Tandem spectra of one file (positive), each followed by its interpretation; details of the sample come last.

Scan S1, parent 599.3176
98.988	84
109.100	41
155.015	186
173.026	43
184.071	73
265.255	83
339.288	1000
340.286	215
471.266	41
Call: Likely formula C27H51O12P ([M+H]+, ion C27H52O12P+). This scan alone may not settle the call. (p = 0.92). Retention time: 6.2 min.
Peak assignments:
  339.288 C21H39O3+
  265.255 C18H33O+
  109.100 C8H13+

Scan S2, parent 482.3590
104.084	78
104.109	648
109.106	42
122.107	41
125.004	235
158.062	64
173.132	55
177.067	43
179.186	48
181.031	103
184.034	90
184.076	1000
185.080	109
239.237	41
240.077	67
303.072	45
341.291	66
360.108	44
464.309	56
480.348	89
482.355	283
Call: The ion is C24H53NO6P+. Retention time: 6.2 min.

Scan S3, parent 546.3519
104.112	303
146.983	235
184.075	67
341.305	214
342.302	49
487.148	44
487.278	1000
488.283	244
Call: Tentatively the lipid LPC 18:0 (C26H54NO7P, [M+Na]+). (p = 0.54). Retention time: 6.4 min.
Peak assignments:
  487.278 C23H45NaO7P+ (C3H9N lost)
  342.302 C20H40NO3+
  341.305 C21H41O3+

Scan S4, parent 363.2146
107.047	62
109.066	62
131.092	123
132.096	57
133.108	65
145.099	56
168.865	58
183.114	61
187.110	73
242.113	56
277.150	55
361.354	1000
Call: The ion is C19H32NaO5+. Another ion of the same compound would help confirm this. Retention time: 6.4 min.

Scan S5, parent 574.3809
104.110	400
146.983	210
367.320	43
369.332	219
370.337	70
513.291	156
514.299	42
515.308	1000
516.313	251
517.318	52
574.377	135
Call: Tentatively the lipid LPC 20:0 (C28H58NO7P, [M+Na]+). (p = 0.59). Retention time: 6.6 min.
Peak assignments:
  515.308 C25H49NaO7P+ (C3H9N lost)

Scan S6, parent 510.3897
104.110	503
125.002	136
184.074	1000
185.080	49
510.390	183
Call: Likely the lipid LPC O-18:0 (C26H56NO6P, [M+H]+). (p = 0.74). Retention time: 6.6 min.
Peak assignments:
  510.390 C26H57NO6P+ precursor
  184.074 C5H15NO4P+
  125.002 C2H6O4P+

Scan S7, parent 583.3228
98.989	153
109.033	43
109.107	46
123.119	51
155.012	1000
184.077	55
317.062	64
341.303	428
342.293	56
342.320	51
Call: Likely the lipid LPI 18:0 (C27H53O12P, [M+H-H2O]+). (p = 0.74). Retention time: 6.6 min.
Peak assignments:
  341.303 C21H41O3+

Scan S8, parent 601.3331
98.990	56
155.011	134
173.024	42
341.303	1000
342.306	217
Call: Likely the lipid LPI 18:0 (C27H53O12P, [M+H]+). (p = 0.80). Retention time: 6.7 min.
Peak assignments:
  341.303 C21H41O3+
  155.011 C3H8O5P+

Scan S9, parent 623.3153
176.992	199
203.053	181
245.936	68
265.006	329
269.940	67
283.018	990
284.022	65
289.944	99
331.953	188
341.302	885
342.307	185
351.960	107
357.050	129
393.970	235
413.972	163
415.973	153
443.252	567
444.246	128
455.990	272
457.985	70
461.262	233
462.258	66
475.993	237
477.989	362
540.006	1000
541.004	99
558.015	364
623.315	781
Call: Best ion formula, uncertain: C27H53NaO12P+. Retention time: 6.7 min.

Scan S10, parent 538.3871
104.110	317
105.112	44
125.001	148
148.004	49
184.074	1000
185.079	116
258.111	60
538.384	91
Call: Likely the lipid LPC 19:0 (C27H56NO7P, [M+H]+). This scan alone may not settle the call. (p = 0.78). Retention time: 6.7 min.
Peak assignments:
  538.384 C27H57NO7P+ precursor
  125.001 C2H6O4P+

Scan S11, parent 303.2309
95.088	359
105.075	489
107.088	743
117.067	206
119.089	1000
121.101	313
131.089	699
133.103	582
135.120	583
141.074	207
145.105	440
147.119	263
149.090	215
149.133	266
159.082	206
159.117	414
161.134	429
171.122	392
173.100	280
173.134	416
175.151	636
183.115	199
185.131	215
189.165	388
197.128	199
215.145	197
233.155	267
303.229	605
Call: The ion is C20H31O2+. Much of the strong signal is not assigned to this ion. Retention time: 6.9 min.

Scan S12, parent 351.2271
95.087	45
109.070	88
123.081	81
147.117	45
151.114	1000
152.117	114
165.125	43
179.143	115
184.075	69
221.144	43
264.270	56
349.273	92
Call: Tentatively the lipid FA 22:6 (C22H32O2, [M+Na]+). Another ion of the same compound would help confirm this. (p = 0.51). Retention time: 7.1 min.
Peak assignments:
  179.143 C12H19O+
  165.125 C9H18NaO+
  151.114 C10H15O+
  123.081 C8H11O+
  95.087 C7H11+

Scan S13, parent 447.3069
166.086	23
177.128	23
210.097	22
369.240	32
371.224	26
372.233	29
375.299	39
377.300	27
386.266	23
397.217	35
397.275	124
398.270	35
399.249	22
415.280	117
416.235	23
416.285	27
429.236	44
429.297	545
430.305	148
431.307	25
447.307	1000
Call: Neutral losses: H2O to 429.297, CH4O to 415.280. Retention time: 7.2 min.

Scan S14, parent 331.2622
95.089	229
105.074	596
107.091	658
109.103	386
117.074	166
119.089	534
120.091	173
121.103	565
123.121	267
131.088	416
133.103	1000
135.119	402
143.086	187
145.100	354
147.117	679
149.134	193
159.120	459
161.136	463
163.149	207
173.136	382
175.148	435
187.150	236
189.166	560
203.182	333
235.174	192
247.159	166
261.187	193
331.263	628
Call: The ion is C22H35O2+. This scan alone may not settle the call. Much of the strong signal is not assigned to this ion. Retention time: 7.3 min.

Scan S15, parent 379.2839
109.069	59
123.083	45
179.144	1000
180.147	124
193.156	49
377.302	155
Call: Best ion formula, uncertain: C23H39O4+. (p = 0.52). Retention time: 7.5 min.
Peak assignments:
  179.144 C12H19O+

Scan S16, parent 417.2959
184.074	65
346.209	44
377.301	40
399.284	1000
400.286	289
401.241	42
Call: Best ion formula, uncertain: C24H42NaO4+. Possibly formed in the source. (p = 0.72). Retention time: 7.6 min.
Peak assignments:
  399.284 C24H40NaO3+ (H2O lost)

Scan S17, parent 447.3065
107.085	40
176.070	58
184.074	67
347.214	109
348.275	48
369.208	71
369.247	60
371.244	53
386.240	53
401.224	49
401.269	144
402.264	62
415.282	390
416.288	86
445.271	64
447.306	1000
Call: Neutral losses: CH4O to 415.282, C2H6O to 401.269. Retention time: 7.7 min.

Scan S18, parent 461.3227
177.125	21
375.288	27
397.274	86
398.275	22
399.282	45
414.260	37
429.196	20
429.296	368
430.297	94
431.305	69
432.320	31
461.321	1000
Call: Neutral losses: CH4O to 429.296. Formula candidates: C23H45N2O7+, score 0.11. Retention time: 7.9 min.

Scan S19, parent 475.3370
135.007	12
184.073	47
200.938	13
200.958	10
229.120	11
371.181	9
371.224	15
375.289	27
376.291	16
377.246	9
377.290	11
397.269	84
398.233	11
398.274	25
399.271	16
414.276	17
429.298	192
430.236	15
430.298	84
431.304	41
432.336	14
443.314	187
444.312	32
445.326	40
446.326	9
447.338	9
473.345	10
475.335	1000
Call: Neutral losses: CH2O to 445.326, CH4O to 443.314, C2H6O to 429.298. Formula candidates: C24H47N2O7+, score 0.14. Retention time: 8.1 min.

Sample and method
Source given for the study: animalia
Acquired on: maXis
Preparation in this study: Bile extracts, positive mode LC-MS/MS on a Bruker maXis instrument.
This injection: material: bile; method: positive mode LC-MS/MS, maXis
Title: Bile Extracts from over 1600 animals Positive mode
